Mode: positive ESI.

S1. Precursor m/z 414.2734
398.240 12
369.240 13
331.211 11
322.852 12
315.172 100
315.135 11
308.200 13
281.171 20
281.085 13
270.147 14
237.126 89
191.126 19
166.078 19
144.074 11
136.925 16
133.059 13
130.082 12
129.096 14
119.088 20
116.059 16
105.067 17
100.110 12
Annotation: Ranked ion formulas (unconfirmed): C24H36N3O3+, score 0.15. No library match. tR 334 s.

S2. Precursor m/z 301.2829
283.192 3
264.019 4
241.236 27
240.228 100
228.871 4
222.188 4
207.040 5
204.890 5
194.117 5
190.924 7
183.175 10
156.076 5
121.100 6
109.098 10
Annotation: Best ion formula, uncertain: C17H37N2O2+. A better scan would help confirm this. Much of the strong signal is not assigned to this ion. tR 297 s.

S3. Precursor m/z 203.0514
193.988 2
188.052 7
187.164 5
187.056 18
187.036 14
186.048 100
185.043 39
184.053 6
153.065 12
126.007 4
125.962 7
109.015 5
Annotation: [M+H]+ of C12H10OS, probably Diphenylsulfoxide, [O-][S+](c1ccccc1)c1ccccc1. Likely class: Benzene and substituted derivatives. A better scan would help confirm this. Estimated probability 0.77. tR 250 s.
Ranked candidates for C12H10OS [M+H]+: Diphenylsulfoxide, [O-][S+](c1ccccc1)c1ccccc1 77%; not listed 23%
Peaks: 185.043 = C12H9S+

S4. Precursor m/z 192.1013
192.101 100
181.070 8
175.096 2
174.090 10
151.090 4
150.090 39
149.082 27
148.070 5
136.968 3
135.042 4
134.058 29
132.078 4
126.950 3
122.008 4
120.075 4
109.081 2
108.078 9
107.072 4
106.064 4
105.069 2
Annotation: The ion is C11H14NO2+. A better scan would help confirm this. Estimated probability 0.98. tR 143 s.
Peaks: 105.069 = C8H9+; 106.064 = C7H8N+; 134.058 = C8H8NO+; 150.090 = C9H12NO+; 174.090 = C11H12NO+; 192.101 = precursor

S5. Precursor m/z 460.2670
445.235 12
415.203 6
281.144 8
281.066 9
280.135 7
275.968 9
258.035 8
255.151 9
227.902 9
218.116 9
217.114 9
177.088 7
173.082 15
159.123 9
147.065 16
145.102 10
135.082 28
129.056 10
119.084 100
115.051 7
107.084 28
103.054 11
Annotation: The ion is C26H38NO6+. A better scan would help confirm this. Estimated probability 0.96. tR 324 s.
Peaks: 103.054 = C8H7+; 107.084 = C8H11+; 119.084 = C9H11+; 145.102 = C11H13+; 147.065 = C6H11O4+; 218.116 = C13H16NO2+

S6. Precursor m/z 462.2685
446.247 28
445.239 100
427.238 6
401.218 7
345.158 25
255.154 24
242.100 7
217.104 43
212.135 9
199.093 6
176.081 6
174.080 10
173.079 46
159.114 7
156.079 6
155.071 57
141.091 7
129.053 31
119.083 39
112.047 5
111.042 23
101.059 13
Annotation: Best ion formula, uncertain: C22H40NO9+. Estimated probability 0.65. tR 326 s.
Peaks: 101.059 = C5H9O2+; 129.053 = C6H9O3+; 141.091 = C8H13O2+; 155.071 = C8H11O3+; 401.218 = C20H33O8+; 445.239 = C22H37O9+

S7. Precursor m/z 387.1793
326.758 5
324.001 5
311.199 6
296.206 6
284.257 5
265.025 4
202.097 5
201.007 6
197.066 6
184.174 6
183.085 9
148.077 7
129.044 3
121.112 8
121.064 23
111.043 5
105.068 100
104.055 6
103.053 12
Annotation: Best ion formula, uncertain: C22H27O6+. Much of the strong signal is not assigned to this ion. tR 298 s.

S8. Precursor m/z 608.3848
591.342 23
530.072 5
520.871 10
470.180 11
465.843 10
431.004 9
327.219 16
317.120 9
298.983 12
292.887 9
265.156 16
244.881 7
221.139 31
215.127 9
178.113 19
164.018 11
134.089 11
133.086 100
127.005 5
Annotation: [M+NH4]+ of C26H54O14, probably HO-PEG13-OH, OCCOCCOCCOCCOCCOCCOCCOCCOCCOCCOCCOCCOCCO. Estimated probability 0.81. tR 195 s.
Ranked candidates for C26H54O14 [M+NH4]+: HO-PEG13-OH, OCCOCCOCCOCCOCCOCCOCCOCCOCCOCCOCCOCCOCCO 81%; not listed 19%
Peaks: 133.086 = C6H13O3+ from *CCOCCOCCO; 164.018 = C4H6NO6+; 215.127 = C11H19O4+; 221.139 = C10H21O5+ from *CCOCCOCCOCCOCCO; 265.156 = C19H21O+

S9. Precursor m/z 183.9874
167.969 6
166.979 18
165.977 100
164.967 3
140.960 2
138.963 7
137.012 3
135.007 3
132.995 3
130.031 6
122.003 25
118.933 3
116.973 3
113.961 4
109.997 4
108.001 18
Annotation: Best ion formula, uncertain: C7H6NOS2+. This spectrum alone may not be enough to confirm it. Estimated probability 0.53. tR 235 s.
Ranked candidates for C7H5NOS2 [M+H]+: 2-hydroxysulfanyl-1,3-benzothiazole, OSc1nc2ccccc2s1 26%; not listed 74%
Peaks: 165.977 = C7H4NS2+

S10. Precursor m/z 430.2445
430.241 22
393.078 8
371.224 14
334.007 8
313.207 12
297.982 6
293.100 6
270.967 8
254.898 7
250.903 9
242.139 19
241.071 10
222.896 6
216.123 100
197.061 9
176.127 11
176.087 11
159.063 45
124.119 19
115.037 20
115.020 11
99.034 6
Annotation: [M+H]+ of C21H35NO8, probably COC(=O)CCC(=O)OCCN1C(C)(C)CC(OC(=O)CCC(=O)OC)CC1(C)C. A better scan would help confirm this. Estimated probability 0.73. tR 198 s.
Ranked candidates for C21H35NO8 [M+H]+: COC(=O)CCC(=O)OCCN1C(C)(C)CC(OC(=O)CCC(=O)OC)CC1(C)C 73%; not listed 27%
Peaks: 159.063 = C7H11O4+ from *CCOC(=O)CCC(=O)OC; 176.127 = C8H18NO3+; 197.061 = C13H9O2+; 216.123 = C10H18NO4+; 241.071 = C11H13O6+; 242.139 = C12H20NO4+; 430.241 = precursor

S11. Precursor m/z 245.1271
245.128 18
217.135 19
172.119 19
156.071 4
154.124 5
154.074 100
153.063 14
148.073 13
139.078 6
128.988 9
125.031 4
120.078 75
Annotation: Likely cyclo(L-Phe-D-Pro), O=C1NC(Cc2ccccc2)C(=O)N2CCCC12 or a close isomer (C14H16N2O2, [M+H]+). tR 179 s.

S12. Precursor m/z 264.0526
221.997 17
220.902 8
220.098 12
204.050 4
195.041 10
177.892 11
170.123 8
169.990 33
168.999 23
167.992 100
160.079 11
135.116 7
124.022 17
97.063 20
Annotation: Best ion formula, uncertain: C13H14NOS2+. A better scan would help confirm this. tR 333 s.

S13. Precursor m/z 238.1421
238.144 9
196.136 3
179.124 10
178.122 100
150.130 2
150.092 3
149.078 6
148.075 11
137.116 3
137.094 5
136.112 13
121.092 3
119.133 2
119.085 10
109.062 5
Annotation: C13H20NO3+; most likely C13H19NO3 as [M+H]+. No structure assigned. Estimated probability 0.83. tR 279 s.
Peaks: 119.085 = C9H11+; 136.112 = C9H14N+; 148.075 = C9H10NO+; 178.122 = C11H16NO+; 238.144 = precursor

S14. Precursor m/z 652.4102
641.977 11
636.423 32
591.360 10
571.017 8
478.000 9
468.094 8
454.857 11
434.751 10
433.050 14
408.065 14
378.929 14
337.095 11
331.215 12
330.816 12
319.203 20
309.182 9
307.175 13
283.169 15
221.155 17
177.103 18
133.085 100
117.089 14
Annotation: [M+NH4]+ of C28H58O15; best candidate, uncertain: HO-PEG14-OH, OCCOCCOCCOCCOCCOCCOCCOCCOCCOCCOCCOCCOCCOCCO. Estimated probability 0.51. tR 199 s.
Ranked candidates for C28H58O15 [M+NH4]+: HO-PEG14-OH, OCCOCCOCCOCCOCCOCCOCCOCCOCCOCCOCCOCCOCCOCCO 51%; not listed 49%
Peaks: 133.085 = C6H13O3+; 221.155 = C14H21O2+; 283.169 = C19H23O2+; 307.175 = C14H27O7+; 309.182 = C21H25O2+; 319.203 = C23H27O+; 337.095 = C9H21O13+; 591.360 = C26H55O14+

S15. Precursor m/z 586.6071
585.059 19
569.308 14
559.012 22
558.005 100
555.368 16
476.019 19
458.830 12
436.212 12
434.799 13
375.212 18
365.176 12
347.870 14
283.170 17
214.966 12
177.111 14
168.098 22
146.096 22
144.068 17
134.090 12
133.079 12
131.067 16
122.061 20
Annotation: Small ions: 146.096 C10H12N+, 122.061 C7H8NO+. Formula: undetermined. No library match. tR 260 s.

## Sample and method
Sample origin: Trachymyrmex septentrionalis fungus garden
Acquired on: maXis
Sample metadata: material: fungus garden; method: C18 UHPLC, maXis Q-TOF ESI; extract: DCM:MeOH 2:1
Dataset: 20180213 NSF FGA metadata MassIVE
Tags: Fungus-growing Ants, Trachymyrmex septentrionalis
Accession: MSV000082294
